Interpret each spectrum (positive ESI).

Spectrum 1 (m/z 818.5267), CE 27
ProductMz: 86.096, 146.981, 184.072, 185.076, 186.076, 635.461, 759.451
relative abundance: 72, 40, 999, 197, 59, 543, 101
annotation: C5H12N+, C2H5NaO4P+, -, -, -, -, C41H69NaO9P+ (C3H9N lost)
Result: Best ion formula, uncertain: C44H78NNaO9P+. This scan alone may not settle the call. The spectrum may be mixed. tR 435 s.

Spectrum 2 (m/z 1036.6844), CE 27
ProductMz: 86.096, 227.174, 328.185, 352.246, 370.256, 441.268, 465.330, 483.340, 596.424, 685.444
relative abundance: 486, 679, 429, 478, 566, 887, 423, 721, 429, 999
annotation: C5H12N+, C12H23N2O2+, -, -, -, -, -, -, -, -
Result: Ion C53H94N7O13+, likely [M+H]+ of C53H93N7O13; structure open. tR 439 s.
Structure candidates for C53H93N7O13 [M+H]+, most likely first: Surfactin C, CC(C)CCCCCCCCCC1CC(O)=NC(CCC(=O)O)C(O)=NC(CC(C)C)C(O)=NC(CC(C)C)C(O)=NC(C(C)C)C(O)=NC(CC(=O)O)C(O)=NC(CC(C)C)C(O)=NC(CC(C)C)C(=O)O1: 11%; CCCCCCCCCCCCC1CC(=O)NC(CCC(=O)O)C(=O)NC(CC(C)C)C(=O)NC(CC(C)C)C(=O)NC(C(C)C)C(=O)NC(CC(=O)O)C(=O)NC(CC(C)C)C(=O)NC(CC(C)C)C(=O)O1: 11%; CCC(C)CCCCCCCCC1CC(O)=NC(CCC(=O)O)C(O)=NC(CC(C)C)C(O)=NC(CC(C)C)C(O)=NC(C(C)C)C(O)=NC(CC(=O)O)C(O)=NC(CC(C)C)C(O)=NC(CC(C)C)C(=O)O1: 6%; CC(C)CCCCCCCCCCC1OC(=O)C(CC(C)C)NC(=O)C(CC(C)C)NC(=O)C(CC(=O)O)NC(=O)C(C(C)C)NC(=O)C(CC(C)C)NC(=O)C(CC(C)C)NC(=O)C(CCC(=O)O)NC1=O: 4%; none of these: 68%

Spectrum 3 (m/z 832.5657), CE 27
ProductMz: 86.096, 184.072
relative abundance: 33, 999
annotation: -, C5H15NO4P+
Result: Best ion formula, uncertain: C44H83NO11P+. tR 446 s.

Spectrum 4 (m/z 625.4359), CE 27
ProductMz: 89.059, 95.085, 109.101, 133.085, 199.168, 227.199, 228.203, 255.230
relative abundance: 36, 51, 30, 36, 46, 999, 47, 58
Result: Ranked ion formulas (unconfirmed): C41H57N2O3+ 0.09. Fragments with one fitting formula: 95.085 C7H11+. The spectrum may be mixed. tR 449 s.

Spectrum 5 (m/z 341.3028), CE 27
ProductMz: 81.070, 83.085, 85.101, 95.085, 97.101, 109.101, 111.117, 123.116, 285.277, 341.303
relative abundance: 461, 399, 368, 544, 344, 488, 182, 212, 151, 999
annotation: C6H9+, C6H11+, C6H13+, C7H11+, C7H13+, C8H13+, C8H15+, C9H15+, C18H37O2+ (C3H4O lost), precursor
Result: A weak lead: MG 18:0, C21H42O4, [M+H-H2O]+. tR 444 s.

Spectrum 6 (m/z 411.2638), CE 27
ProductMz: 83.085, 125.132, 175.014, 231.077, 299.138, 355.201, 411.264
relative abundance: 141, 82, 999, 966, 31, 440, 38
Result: Ranked ion formulas (unconfirmed): C25H35N2O3+ 0.49; C24H40ClO3+ 0.14. Precursor loses C4H8 to 355.201. Fragments with one fitting formula: 125.132 C9H17+, 83.085 C6H11+. tR 454 s.

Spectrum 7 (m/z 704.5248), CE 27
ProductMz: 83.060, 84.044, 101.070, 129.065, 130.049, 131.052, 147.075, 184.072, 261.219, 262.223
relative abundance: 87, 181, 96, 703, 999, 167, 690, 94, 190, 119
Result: Fragments with one fitting formula: 130.049 C5H8NO3+, 101.070 C4H9N2O+, 84.044 C4H6NO+, 83.060 C4H7N2+. tR 421 s.

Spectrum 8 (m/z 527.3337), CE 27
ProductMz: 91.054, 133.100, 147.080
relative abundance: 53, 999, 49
annotation: C7H7+, C10H13+, C10H11O+
Result: Ion C32H47O6+, likely [M+H]+ of C32H46O6; structure open. tR 426 s.

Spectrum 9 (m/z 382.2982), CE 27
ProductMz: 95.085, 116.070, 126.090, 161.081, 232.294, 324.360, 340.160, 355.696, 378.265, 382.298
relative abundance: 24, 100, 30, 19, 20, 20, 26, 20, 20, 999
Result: Ranked ion formulas (unconfirmed): C22H40NO4+ 0.10. Fragments with one fitting formula: 116.070 C5H10NO2+. tR 440 s.

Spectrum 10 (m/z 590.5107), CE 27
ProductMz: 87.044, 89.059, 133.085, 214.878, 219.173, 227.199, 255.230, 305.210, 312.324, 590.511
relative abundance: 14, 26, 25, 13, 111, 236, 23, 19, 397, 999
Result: Ranked ion formulas (unconfirmed): C37H68NO4+ 0.31. Fragments with one fitting formula: 89.059 C4H9O2+. The spectrum may be mixed. tR 457 s.

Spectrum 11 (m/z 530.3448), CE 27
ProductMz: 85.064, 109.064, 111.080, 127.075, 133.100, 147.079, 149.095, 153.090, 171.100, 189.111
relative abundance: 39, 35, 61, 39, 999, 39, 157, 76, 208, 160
annotation: -, -, C7H11O+, -, C10H13+, -, C10H13O+, C9H13O2+, C9H15O3+, C9H17O4+
Result: Ion C31H48NO6+, likely [M+NH4]+ of C31H44O6; structure open. tR 459 s.

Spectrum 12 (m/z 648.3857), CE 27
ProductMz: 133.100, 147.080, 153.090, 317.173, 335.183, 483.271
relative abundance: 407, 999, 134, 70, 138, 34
annotation: C10H13+, C10H11O+, C9H13O2+, C19H25O4+, C19H27O5+, -
Result: Best ion formula, uncertain: C39H54NO7+. tR 424 s.

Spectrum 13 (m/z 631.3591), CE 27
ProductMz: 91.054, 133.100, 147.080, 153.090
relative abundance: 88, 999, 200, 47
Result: Fragments with one fitting formula: 133.100 C10H13+, 91.054 C7H7+. tR 440 s.

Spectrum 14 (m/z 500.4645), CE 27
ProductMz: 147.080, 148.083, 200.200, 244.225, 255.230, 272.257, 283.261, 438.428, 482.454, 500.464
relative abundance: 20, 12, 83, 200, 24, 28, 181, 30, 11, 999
annotation: C10H11O+, -, C12H26NO+, C14H30NO2+, C16H31O2+, C16H34NO2+, C18H35O2+, C28H56NO2+ (C2H6O2 lost), C30H60NO3+ (H2O lost), precursor
Result: Ion C30H62NO4+, likely [M+H]+ of C30H61NO4; structure open. tR 418 s.
Structure candidates for C30H61NO4 [M+H]+, most likely first: CCCCCCCCCCCCCCCC(=O)OCCN(CCCCCCCC)CCOCCO (in silico): 20%; none of these: 80%

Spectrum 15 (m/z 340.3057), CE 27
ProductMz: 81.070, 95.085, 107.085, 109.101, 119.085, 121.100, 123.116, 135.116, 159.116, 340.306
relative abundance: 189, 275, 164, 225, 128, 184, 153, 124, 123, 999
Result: Best ion formula, uncertain: C25H39+. What was isolated is the M+1 isotope of that ion. tR 432 s.

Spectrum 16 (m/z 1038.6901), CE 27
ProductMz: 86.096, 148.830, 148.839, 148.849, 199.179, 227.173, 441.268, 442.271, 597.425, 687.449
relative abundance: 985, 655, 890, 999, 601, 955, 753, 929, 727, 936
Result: Best ion formula, uncertain: C53H94N7O13+. What was isolated is the M+2 isotope of that ion. tR 443 s.

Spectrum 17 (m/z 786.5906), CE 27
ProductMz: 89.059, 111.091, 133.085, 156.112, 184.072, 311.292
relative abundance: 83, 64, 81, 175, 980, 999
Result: Fragments with one fitting formula: 111.091 C6H11N2+, 89.059 C4H9O2+. tR 429 s.

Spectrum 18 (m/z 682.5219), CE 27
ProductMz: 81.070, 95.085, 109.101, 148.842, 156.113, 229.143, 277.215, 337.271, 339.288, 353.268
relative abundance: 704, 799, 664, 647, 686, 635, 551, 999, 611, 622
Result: Ranked ion formulas (unconfirmed): C39H72NO8+ 0.27. Fragments with one fitting formula: 109.101 C8H13+, 95.085 C7H11+, 81.070 C6H9+. tR 418 s.

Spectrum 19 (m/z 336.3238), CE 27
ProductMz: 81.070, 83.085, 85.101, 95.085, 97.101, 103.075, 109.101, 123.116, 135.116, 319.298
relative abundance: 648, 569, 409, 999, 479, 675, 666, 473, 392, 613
annotation: C6H9+, C6H11+, C6H13+, C7H11+, C7H13+, -, C8H13+, C9H15+, C10H15+, C22H39O+ (NH3 lost)
Result: Best ion formula, uncertain: C22H42NO+. tR 452 s.

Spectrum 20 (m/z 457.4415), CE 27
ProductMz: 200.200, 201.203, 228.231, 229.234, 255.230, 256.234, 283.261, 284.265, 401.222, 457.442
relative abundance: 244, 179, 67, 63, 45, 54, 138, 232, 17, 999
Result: Best ion formula, uncertain: C28H58NO3+. What was isolated is the M+1 isotope of that ion. tR 430 s.

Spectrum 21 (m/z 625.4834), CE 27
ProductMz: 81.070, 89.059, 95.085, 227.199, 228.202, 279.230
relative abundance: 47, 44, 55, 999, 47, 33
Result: Ranked ion formulas (unconfirmed): C40H65O5+ 0.44. Fragments with one fitting formula: 95.085 C7H11+. The spectrum may be mixed. tR 446 s.

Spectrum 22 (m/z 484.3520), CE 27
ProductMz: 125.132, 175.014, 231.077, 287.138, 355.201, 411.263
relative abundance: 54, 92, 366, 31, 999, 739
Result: Ranked ion formulas (unconfirmed): C29H46N3O3+ 0.20. Fragments with one fitting formula: 125.132 C9H17+. tR 456 s.

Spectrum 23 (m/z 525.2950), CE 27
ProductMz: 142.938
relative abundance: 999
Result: Ion formula C26H47NaO7P+; adduct and structure open. This ion alone may not settle the call. Much of the strong signal is not assigned to this ion. tR 437 s.

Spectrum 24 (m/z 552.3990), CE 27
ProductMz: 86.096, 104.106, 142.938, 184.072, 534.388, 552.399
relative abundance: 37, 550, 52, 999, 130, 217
annotation: -, C5H14NO+, -, C5H15NO4P+, C28H57NO6P+ (H2O lost), precursor
Result: Ion C28H59NO7P+, likely [M+H]+ of C28H58NO7P; structure open. tR 424 s.

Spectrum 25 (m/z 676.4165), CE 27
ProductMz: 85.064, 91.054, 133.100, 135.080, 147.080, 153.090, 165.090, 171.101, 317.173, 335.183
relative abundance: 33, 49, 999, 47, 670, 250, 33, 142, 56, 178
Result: Ranked ion formulas (unconfirmed): C34H63NO10P+ 0.19. Fragments with one fitting formula: 133.100 C10H13+. tR 441 s.

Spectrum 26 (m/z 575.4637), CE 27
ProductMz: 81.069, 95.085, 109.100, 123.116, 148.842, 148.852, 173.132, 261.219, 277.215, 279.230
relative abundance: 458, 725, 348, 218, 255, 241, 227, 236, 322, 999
annotation: C6H9+, C7H11+, C8H13+, C9H15+, -, -, C13H17+, C18H29O+, C18H29O2+, C18H31O2+
Result: Best ion formula, uncertain: C36H63O5+. tR 450 s.

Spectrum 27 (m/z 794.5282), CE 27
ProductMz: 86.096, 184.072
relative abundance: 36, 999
annotation: -, C5H15NO4P+
Result: Probably PC 36:6;O, C44H76NO9P, as [M+H]+. tR 437 s.

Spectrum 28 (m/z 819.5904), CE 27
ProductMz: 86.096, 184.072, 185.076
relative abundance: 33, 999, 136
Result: Probably PC 36:2;O2, C44H84NO10P, as [M+H]+. What was isolated is the M+1 isotope of that ion. tR 459 s.

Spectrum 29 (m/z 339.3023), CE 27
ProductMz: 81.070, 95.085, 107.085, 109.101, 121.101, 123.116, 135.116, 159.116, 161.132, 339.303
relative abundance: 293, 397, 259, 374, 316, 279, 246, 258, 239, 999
annotation: C6H9+, C7H11+, C8H11+, C8H13+, C9H13+, C9H15+, C10H15+, C12H15+, C12H17+, precursor
Result: Best ion formula, uncertain: C25H39+. tR 431 s.
Structure candidates for C25H42O2 [M+H-2H2O]+, most likely first: CC(=CCCC(C)C1CCC2(C)CC3(O)C(C)CCC3C(C)=CCC12)CO: 15%; CC(=CCCC(C)C1(O)CCC(C)=CCC=C(C)CCC=C(C)CC1)CO: 7%; none of these: 78%

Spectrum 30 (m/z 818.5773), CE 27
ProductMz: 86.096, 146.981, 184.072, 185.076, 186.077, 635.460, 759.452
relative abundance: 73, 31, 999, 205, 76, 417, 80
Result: A weak lead: PC 36:3;O2, C44H82NO10P, [M+H]+. What was isolated is the M+2 isotope of that ion. tR 429 s.

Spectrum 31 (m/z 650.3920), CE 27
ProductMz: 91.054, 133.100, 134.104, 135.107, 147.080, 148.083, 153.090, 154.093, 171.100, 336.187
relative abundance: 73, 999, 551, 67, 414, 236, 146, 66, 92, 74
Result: Fragments with one fitting formula: 133.100 C10H13+, 91.054 C7H7+. tR 440 s.

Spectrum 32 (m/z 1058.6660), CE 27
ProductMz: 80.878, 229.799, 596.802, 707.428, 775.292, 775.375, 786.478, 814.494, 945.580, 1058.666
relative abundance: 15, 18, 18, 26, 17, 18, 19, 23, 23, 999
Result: Best ion formula, uncertain: C53H93N7NaO13+. tR 440 s.
Structure candidates for C53H93N7O13 [M+Na]+, most likely first: Surfactin C, CC(C)CCCCCCCCCC1CC(O)=NC(CCC(=O)O)C(O)=NC(CC(C)C)C(O)=NC(CC(C)C)C(O)=NC(C(C)C)C(O)=NC(CC(=O)O)C(O)=NC(CC(C)C)C(O)=NC(CC(C)C)C(=O)O1: 30%; none of these: 70%

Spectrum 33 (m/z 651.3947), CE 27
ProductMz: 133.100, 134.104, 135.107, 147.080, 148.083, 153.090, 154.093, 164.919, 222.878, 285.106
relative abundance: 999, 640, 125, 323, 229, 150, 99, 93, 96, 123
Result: Fragments with one fitting formula: 133.100 C10H13+. tR 446 s.

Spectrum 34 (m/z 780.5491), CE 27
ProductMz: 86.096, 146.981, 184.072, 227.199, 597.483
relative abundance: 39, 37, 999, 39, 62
annotation: -, -, C5H15NO4P+, -, -
Result: Ion C44H79NO8P+, likely [M+H]+ of C44H78NO8P; structure open. This scan alone may not settle the call. tR 449 s.

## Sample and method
Organism or sample type: Helicoverpa armigera
Instrument: Thermo Fusion Tribrid Orbitrap
Study design: Helicoverpa armigera larvae were fed an artificial diet with or without a recombinant Capsicum annuum protease inhibitor (rCanPI-7). Whole larvae were sampled at early, mid and late response times for lipidomics to study metabolic and lipid adaptation to dietary protease inhibitor stress.
Sample metadata: treatment: artificial diet with rCanPI-7 protease inhibitor; medium: artificial diet; material: whole larvae; time: mid response (12-24 h); method: positive mode
Study: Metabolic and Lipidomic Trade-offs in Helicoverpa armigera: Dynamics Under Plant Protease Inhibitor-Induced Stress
